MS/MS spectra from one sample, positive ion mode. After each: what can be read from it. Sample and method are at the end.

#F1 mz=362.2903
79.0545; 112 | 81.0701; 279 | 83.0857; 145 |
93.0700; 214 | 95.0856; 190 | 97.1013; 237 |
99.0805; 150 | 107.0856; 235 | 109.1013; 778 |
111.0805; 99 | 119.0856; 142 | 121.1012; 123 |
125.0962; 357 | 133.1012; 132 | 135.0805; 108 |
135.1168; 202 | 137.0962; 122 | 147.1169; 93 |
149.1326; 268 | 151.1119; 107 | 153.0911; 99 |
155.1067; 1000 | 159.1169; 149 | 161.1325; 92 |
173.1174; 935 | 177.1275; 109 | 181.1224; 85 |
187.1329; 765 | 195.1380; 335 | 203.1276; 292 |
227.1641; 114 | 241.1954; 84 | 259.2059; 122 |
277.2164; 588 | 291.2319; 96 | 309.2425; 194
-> C19H40NO5+; most likely C19H36O5 as [M+NH4]+. No structure assigned. Likely class: Fatty Acyls. RT = 530 s.
Annotated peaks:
- 309.2425 C19H33O3+ (loss of 2 H2O + NH3)
- 291.2319 C19H31O2+ (loss of H9NO3)
- 277.2164 C18H29O2+ (loss of CH11NO3)
- 259.2059 C18H27O+
- 203.1276 C10H19O4+
- 195.1380 C12H19O2+
- 187.1329 C10H19O3+
- 181.1224 C11H17O2+
- 177.1275 C12H17O+
- 173.1174 C9H17O3+
- 161.1325 C12H17+
- 159.1169 C12H15+
- 155.1067 C9H15O2+
- 153.0911 C9H13O2+
- 151.1119 C10H15O+
- 149.1326 C11H17+
- 147.1169 C11H15+
- 137.0962 C9H13O+
- 135.1168 C10H15+
- 135.0805 C9H11O+
- 133.1012 C10H13+
- 125.0962 C8H13O+
- 121.1012 C9H13+
- 119.0856 C9H11+
- 111.0805 C7H11O+
- 109.1013 C8H13+
- 107.0856 C8H11+
- 99.0805 C6H11O+
- 97.1013 C7H13+
- 95.0856 C7H11+
- 93.0700 C7H9+
- 83.0857 C6H11+
- 81.0701 C6H9+
- 79.0545 C6H7+

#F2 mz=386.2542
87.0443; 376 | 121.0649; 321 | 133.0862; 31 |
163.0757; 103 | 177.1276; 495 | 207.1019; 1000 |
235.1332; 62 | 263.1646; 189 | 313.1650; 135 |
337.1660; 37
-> Likely Cc1cc(CCC(=O)OCCOCCOCCO)cc(C(C)(C)C)c1O (C20H32O6, [M+NH4]+). Likely class: Benzene and substituted derivatives. RT = 520 s.
Possible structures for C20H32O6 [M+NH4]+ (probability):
- 0.79 Cc1cc(CCC(=O)OCCOCCOCCO)cc(C(C)(C)C)c1O
- 0.21 none of these
Annotated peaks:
- 313.1650 C16H25O6+ (*c1cc(CCC(=O)OCCOCCOCCO)cc(C)c1O)
- 207.1019 C12H15O3+
- 177.1276 C12H17O+ (*Cc1cc(C)c(O)c(C(C)(C)C)c1)
- 163.0757 C10H11O2+
- 121.0649 C8H9O+
- 87.0443 C4H7O2+

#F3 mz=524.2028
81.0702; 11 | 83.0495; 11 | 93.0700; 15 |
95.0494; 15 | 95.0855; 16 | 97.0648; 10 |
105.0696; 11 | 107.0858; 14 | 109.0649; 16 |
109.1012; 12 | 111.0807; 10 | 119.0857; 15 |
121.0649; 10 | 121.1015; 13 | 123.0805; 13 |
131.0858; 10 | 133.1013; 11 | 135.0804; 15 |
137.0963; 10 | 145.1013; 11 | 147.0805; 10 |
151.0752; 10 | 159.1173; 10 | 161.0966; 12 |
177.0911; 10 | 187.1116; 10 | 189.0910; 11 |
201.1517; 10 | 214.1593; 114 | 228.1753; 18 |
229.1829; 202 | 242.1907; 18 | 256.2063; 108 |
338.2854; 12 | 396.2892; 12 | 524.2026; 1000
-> Fragments with one fitting formula: 145.1013 C11H13+, 135.0804 C9H11O+, 133.1013 C10H13+, 131.0858 C10H11+, 123.0805 C8H11O+, 121.1015 C9H13+, 121.0649 C8H9O+, 119.0857 C9H11+, 109.1012 C8H13+, 109.0649 C7H9O+, 107.0858 C8H11+, 105.0696 C8H9+, 95.0855 C7H11+, 95.0494 C6H7O+, 93.0700 C7H9+, 83.0495 C5H7O+, 81.0702 C6H9+. Ranked ion formulas (unconfirmed): C27H30N3O8+ (score 0.46, explains 93%). RT = 517 s

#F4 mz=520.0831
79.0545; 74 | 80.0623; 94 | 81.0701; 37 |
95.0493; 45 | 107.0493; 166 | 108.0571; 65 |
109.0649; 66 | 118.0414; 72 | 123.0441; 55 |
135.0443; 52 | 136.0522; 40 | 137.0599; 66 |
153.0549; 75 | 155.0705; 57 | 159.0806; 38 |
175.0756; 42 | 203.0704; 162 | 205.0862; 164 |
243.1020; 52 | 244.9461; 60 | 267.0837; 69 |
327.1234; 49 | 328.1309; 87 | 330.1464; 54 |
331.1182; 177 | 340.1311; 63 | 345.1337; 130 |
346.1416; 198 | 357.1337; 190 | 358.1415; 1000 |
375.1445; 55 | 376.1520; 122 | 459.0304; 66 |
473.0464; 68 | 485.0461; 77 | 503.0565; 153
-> Precursor loses NH3 to 503.0565. Fragments with one fitting formula: 155.0705 C8H11O3+, 153.0549 C8H9O3+, 137.0599 C8H9O2+, 123.0441 C7H7O2+, 109.0649 C7H9O+, 107.0493 C7H7O+, 79.0545 C6H7+. Ranked ion formulas (unconfirmed): C25H23KNO7S+ (score 0.12, explains 95%); C24H23ClNO8S+ (score 0.08, explains 95%). RT = 525 s

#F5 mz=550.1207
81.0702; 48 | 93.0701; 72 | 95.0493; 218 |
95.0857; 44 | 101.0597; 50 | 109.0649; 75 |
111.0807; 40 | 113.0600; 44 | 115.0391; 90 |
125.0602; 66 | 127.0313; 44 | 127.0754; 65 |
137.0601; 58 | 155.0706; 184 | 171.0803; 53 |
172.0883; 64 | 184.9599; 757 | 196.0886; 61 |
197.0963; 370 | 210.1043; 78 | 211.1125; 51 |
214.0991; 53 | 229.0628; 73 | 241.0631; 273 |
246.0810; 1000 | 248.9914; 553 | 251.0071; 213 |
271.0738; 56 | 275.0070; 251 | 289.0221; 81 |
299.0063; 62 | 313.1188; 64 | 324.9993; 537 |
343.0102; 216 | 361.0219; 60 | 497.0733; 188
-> Fragments with one fitting formula: 171.0803 C12H11O+, 155.0706 C8H11O3+, 137.0601 C8H9O2+, 127.0754 C7H11O2+, 125.0602 C7H9O2+, 115.0391 C5H7O3+, 109.0649 C7H9O+, 101.0597 C5H9O2+, 95.0493 C6H7O+, 93.0701 C7H9+. Ranked ion formulas (unconfirmed): C16H30N3O14P2+ (score 0.43, explains 100%). RT = 516 s

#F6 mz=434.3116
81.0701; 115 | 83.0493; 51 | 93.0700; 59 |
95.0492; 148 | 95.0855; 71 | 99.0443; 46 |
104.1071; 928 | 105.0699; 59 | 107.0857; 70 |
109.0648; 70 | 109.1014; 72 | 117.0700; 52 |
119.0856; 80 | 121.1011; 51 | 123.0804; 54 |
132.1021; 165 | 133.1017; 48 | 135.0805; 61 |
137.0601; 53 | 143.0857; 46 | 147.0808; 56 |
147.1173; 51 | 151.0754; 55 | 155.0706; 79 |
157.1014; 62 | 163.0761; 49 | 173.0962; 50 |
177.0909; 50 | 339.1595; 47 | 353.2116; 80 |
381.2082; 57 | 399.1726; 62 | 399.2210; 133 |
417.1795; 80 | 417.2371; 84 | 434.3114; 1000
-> Tentative composition C22H44NO7+. RT = 527 s.
Annotated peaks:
- 434.3114 C22H44NO7+ (precursor)
- 177.0909 C11H13O2+
- 173.0962 C12H13O+
- 163.0761 C10H11O2+
- 157.1014 C12H13+
- 155.0706 C8H11O3+
- 151.0754 C9H11O2+
- 147.1173 C11H15+
- 147.0808 C10H11O+
- 143.0857 C11H11+
- 137.0601 C8H9O2+
- 135.0805 C9H11O+
- 133.1017 C10H13+
- 132.1021 C6H14NO2+
- 123.0804 C8H11O+
- 121.1011 C9H13+
- 119.0856 C9H11+
- 117.0700 C9H9+
- 109.1014 C8H13+
- 109.0648 C7H9O+
- 107.0857 C8H11+
- 105.0699 C8H9+
- 104.1071 C5H14NO+
- 99.0443 C5H7O2+
- 95.0855 C7H11+
- 95.0492 C6H7O+
- 93.0700 C7H9+
- 83.0493 C5H7O+
- 81.0701 C6H9+

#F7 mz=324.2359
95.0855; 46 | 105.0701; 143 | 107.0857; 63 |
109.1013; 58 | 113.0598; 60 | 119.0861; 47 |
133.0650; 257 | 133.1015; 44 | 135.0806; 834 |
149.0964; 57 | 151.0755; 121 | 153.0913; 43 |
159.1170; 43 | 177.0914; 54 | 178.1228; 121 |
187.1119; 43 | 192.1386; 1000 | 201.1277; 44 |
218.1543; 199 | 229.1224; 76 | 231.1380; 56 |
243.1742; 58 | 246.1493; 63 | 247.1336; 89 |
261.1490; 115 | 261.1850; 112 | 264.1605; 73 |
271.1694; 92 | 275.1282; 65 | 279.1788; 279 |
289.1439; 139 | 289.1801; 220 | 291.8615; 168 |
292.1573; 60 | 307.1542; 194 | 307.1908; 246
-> Tentative composition C19H34NOS+. RT = 517 s.
Annotated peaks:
- 279.1788 C17H27OS+ (loss of C2H7N)
- 218.1543 C14H20NO+
- 192.1386 C12H18NO+
- 178.1228 C11H16NO+
- 159.1170 C12H15+
- 149.0964 C10H13O+
- 135.0806 C9H11O+
- 133.1015 C10H13+
- 133.0650 C9H9O+
- 119.0861 C9H11+
- 109.1013 C8H13+
- 107.0857 C8H11+
- 105.0701 C8H9+
- 95.0855 C7H11+

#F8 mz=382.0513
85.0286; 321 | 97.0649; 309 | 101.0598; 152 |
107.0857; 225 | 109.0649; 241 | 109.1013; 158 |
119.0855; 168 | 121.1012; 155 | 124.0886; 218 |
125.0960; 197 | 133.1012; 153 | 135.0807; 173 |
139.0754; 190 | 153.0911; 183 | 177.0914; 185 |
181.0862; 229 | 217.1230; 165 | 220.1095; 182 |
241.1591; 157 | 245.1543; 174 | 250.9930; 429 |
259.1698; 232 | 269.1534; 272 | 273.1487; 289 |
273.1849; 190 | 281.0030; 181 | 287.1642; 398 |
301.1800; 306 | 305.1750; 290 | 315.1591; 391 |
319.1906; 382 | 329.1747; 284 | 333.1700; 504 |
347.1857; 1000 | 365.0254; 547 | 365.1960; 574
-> Precursor loses NH3 to 365.0254. Fragments with one fitting formula: 153.0911 C9H13O2+, 139.0754 C8H11O2+, 135.0807 C9H11O+, 133.1012 C10H13+, 125.0960 C8H13O+, 121.1012 C9H13+, 119.0855 C9H11+, 109.1013 C8H13+, 109.0649 C7H9O+, 107.0857 C8H11+, 101.0598 C5H9O2+, 97.0649 C6H9O+, 85.0286 C4H5O2+. RT = 524 s

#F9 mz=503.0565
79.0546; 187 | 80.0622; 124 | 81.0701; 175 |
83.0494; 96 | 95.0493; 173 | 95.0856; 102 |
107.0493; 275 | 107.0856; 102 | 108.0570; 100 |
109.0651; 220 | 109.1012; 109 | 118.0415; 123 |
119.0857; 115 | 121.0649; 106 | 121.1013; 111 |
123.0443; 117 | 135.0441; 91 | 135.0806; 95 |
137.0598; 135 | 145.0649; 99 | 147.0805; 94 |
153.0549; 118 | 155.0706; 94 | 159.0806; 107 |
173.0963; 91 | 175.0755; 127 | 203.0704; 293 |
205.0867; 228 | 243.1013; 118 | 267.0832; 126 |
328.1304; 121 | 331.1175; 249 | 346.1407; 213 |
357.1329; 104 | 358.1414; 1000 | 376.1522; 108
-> Fragments with one fitting formula: 155.0706 C8H11O3+, 153.0549 C8H9O3+, 137.0598 C8H9O2+, 135.0806 C9H11O+, 123.0443 C7H7O2+, 121.1013 C9H13+, 121.0649 C8H9O+, 119.0857 C9H11+, 109.1012 C8H13+, 109.0651 C7H9O+, 107.0856 C8H11+, 107.0493 C7H7O+, 95.0856 C7H11+, 95.0493 C6H7O+, 83.0494 C5H7O+, 81.0701 C6H9+, 79.0546 C6H7+. RT = 526 s

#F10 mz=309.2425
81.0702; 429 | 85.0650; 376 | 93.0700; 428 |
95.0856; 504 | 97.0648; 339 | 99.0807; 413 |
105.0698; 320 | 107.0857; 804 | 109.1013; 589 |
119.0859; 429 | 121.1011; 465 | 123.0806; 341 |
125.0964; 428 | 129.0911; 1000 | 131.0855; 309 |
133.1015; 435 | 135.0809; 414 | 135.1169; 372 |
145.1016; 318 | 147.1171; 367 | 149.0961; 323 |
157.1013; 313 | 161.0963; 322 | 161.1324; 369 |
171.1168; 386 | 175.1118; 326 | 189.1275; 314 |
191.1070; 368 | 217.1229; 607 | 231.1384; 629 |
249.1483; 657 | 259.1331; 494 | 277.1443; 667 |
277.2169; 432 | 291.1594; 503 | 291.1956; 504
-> C19H33O3+; most likely C19H32O3 as [M+H]+. No structure assigned. RT = 532 s.
Annotated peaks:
- 277.2169 C18H29O2+ (loss of CH4O)
- 161.1324 C12H17+
- 161.0963 C11H13O+
- 157.1013 C12H13+
- 149.0961 C10H13O+
- 147.1171 C11H15+
- 145.1016 C11H13+
- 135.1169 C10H15+
- 135.0809 C9H11O+
- 133.1015 C10H13+
- 131.0855 C10H11+
- 129.0911 C7H13O2+
- 125.0964 C8H13O+
- 123.0806 C8H11O+
- 121.1011 C9H13+
- 119.0859 C9H11+
- 109.1013 C8H13+
- 107.0857 C8H11+
- 105.0698 C8H9+
- 99.0807 C6H11O+
- 97.0648 C6H9O+
- 95.0856 C7H11+
- 93.0700 C7H9+
- 85.0650 C5H9O+
- 81.0702 C6H9+

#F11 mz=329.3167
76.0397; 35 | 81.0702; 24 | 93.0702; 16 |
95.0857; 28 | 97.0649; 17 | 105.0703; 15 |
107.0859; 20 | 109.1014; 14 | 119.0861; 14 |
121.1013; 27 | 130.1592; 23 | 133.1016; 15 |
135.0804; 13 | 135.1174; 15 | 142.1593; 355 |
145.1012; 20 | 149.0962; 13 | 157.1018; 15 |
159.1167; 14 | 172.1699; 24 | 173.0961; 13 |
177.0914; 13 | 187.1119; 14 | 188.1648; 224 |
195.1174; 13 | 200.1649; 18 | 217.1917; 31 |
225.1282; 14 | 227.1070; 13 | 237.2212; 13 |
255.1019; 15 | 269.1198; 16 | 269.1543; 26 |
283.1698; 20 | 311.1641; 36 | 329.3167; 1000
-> C19H41N2O2+; most likely C19H40N2O2 as [M+H]+. No structure assigned. RT = 517 s.
Annotated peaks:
- 329.3167 C19H41N2O2+ (precursor)
- 217.1917 C11H25N2O2+
- 200.1649 C11H22NO2+
- 188.1648 C10H22NO2+
- 172.1699 C10H22NO+
- 159.1167 C12H15+
- 145.1012 C11H13+
- 142.1593 C9H20N+
- 135.1174 C10H15+
- 133.1016 C10H13+
- 130.1592 C8H20N+
- 121.1013 C9H13+
- 107.0859 C8H11+
- 105.0703 C8H9+
- 97.0649 C6H9O+
- 95.0857 C7H11+
- 93.0702 C7H9+
- 81.0702 C6H9+
- 76.0397 C2H6NO2+

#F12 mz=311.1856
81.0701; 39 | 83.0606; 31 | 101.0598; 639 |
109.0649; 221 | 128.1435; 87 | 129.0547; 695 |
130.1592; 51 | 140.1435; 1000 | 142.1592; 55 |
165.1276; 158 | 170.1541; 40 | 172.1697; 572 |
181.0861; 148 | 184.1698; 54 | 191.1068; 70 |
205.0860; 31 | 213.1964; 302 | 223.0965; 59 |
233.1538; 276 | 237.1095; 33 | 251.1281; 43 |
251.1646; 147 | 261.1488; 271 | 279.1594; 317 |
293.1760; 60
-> Tentative composition C17H27O5+. A better scan would help confirm this. RT = 527 s.
Annotated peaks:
- 293.1760 C17H25O4+ (loss of H2O)
- 279.1594 C16H23O4+ (loss of CH4O)
- 261.1488 C16H21O3+ (loss of CH6O2)
- 251.1646 C15H23O3+ (loss of C2H4O2)
- 251.1281 C14H19O4+ (loss of C3H8O)
- 233.1538 C15H21O2+ (loss of C2H6O3)
- 223.0965 C12H15O4+ (loss of C5H12O)
- 191.1068 C12H15O2+
- 181.0861 C10H13O3+
- 165.1276 C11H17O+
- 129.0547 C6H9O3+
- 109.0649 C7H9O+
- 101.0598 C5H9O2+

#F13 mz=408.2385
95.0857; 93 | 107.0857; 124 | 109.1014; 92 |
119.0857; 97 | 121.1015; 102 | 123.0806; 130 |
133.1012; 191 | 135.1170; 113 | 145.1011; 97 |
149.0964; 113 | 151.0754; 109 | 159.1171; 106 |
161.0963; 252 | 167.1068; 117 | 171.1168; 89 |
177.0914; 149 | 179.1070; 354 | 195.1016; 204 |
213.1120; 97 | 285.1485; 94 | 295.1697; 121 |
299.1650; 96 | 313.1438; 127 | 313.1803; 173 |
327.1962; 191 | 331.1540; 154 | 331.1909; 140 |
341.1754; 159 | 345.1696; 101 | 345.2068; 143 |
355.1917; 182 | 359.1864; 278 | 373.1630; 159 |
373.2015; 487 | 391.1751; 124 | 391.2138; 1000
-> C22H34NO6+; most likely C22H30O6 as [M+NH4]+. No structure assigned. RT = 521 s.
Possible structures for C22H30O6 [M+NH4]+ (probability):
- 0.12 Neoquassin, COC1=CC(C)C2CC3OC(O)CC4C(C)=C(OC)C(=O)C(C2(C)C1=O)C34C
- 0.88 none of these
Annotated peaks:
- 373.2015 C22H29O5+ (loss of H2O + NH3)
- 359.1864 C21H27O5+ (loss of CH7NO)
- 355.1917 C22H27O4+ (loss of 2 H2O + NH3)
- 345.2068 C21H29O4+ (loss of CH5NO2)
- 345.1696 C20H25O5+ (loss of C2H9NO)
- 341.1754 C21H25O4+ (loss of CH9NO2)
- 331.1909 C20H27O4+ (loss of C2H7NO2)
- 331.1540 C19H23O5+ (loss of C3H11NO)
- 327.1962 C21H27O3+ (loss of CH7NO3)
- 313.1803 C20H25O3+ (loss of C2H9NO3)
- 313.1438 C19H21O4+ (loss of C3H13NO2)
- 299.1650 C19H23O3+
- 295.1697 C20H23O2+
- 213.1120 C11H17O4+
- 195.1016 C11H15O3+
- 179.1070 C11H15O2+
- 177.0914 C11H13O2+
- 171.1168 C13H15+
- 167.1068 C10H15O2+
- 161.0963 C11H13O+
- 159.1171 C12H15+
- 151.0754 C9H11O2+
- 149.0964 C10H13O+
- 145.1011 C11H13+
- 135.1170 C10H15+
- 133.1012 C10H13+
- 123.0806 C8H11O+
- 121.1015 C9H13+
- 119.0857 C9H11+
- 109.1014 C8H13+
- 107.0857 C8H11+
- 95.0857 C7H11+

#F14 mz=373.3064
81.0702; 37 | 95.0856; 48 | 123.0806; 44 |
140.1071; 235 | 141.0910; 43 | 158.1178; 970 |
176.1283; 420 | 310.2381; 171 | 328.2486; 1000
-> Tentative composition C20H41N2O4+. RT = 529 s.
Annotated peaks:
- 328.2486 C18H34NO4+ (loss of C2H7N)
- 310.2381 C18H32NO3+ (loss of C2H9NO)
- 176.1283 C8H18NO3+
- 158.1178 C8H16NO2+
- 141.0910 C8H13O2+
- 140.1071 C8H14NO+
- 123.0806 C8H11O+
- 95.0856 C7H11+

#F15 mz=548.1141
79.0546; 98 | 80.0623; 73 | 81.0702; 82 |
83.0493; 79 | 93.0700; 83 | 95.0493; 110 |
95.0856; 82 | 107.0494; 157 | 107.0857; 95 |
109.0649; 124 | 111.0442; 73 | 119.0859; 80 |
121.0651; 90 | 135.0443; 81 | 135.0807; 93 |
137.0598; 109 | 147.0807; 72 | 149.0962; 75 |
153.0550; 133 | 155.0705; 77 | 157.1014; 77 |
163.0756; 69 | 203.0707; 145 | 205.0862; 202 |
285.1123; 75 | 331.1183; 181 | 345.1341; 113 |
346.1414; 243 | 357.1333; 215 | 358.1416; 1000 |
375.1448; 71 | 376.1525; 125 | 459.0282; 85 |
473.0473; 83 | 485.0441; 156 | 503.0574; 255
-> Precursor loses C2H7N to 503.0574. Ranked ion formulas (unconfirmed): C25H27NO9PS+ (score 0.63, explains 92%); C27H27KNO7S+ (score 0.08, explains 92%). The first would be C25H26NO9PS as [M+H]+. If C25H27NO9PS+: main product ions: 503.0574 C23H20O9PS+, 473.0473 C22H18O8PS+, 357.1333 C20H21O6+, 345.1341 C19H21O6+, 331.1183 C18H19O6+, 285.1123 C17H17O4+, 205.0862 C12H13O3+, 203.0707 C12H11O3+, 163.0756 C10H11O2+, 157.1014 C12H13+, 155.0705 C8H11O3+, 153.0550 C8H9O3+, 149.0962 C10H13O+, 147.0807 C10H11O+, 137.0598 C8H9O2+, 135.0807 C9H11O+, 135.0443 C8H7O2+, 121.0651 C8H9O+, 119.0859 C9H11+, 111.0442 C6H7O2+, 109.0649 C7H9O+, 107.0857 C8H11+, 107.0494 C7H7O+, 95.0856 C7H11+, 95.0493 C6H7O+, 93.0700 C7H9+, 83.0493 C5H7O+, 81.0702 C6H9+, 79.0546 C6H7+. RT = 524 s

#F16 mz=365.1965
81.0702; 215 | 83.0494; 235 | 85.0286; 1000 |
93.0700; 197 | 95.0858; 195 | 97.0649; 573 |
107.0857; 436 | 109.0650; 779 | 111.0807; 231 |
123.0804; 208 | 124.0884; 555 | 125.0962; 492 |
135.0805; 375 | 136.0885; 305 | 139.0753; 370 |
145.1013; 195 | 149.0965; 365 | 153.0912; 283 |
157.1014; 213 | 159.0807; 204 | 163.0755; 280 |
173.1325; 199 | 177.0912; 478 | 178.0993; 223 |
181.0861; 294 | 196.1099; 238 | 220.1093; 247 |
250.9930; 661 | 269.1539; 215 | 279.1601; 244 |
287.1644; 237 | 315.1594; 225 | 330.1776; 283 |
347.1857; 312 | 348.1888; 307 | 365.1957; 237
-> C20H29O6+; most likely C20H28O6 as [M+H]+. No structure assigned. RT = 523 s.
Annotated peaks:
- 365.1957 C20H29O6+ (precursor)
- 347.1857 C20H27O5+ (loss of H2O)
- 315.1594 C19H23O4+ (loss of CH6O2)
- 287.1644 C18H23O3+ (loss of C2H6O3)
- 279.1601 C16H23O4+ (loss of C4H6O2)
- 269.1539 C18H21O2+ (loss of C2H8O4)
- 220.1093 C13H16O3+•
- 196.1099 C11H16O3+•
- 181.0861 C10H13O3+
- 178.0993 C11H14O2+•
- 177.0912 C11H13O2+
- 173.1325 C13H17+
- 163.0755 C10H11O2+
- 159.0807 C11H11O+
- 157.1014 C12H13+
- 153.0912 C9H13O2+
- 149.0965 C10H13O+
- 145.1013 C11H13+
- 139.0753 C8H11O2+
- 136.0885 C9H12O+•
- 135.0805 C9H11O+
- 125.0962 C8H13O+
- 123.0804 C8H11O+
- 111.0807 C7H11O+
- 109.0650 C7H9O+
- 107.0857 C8H11+
- 97.0649 C6H9O+
- 95.0858 C7H11+
- 93.0700 C7H9+
- 85.0286 C4H5O2+
- 83.0494 C5H7O+
- 81.0702 C6H9+

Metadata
Source given for the study: Ocean Environmental Samples
Acquired on: Q Exactive
This injection: method: Q Exactive LC-MS
Project: 220420 PlumesBlooms EnvMetabOrbi
Tags: Ocean
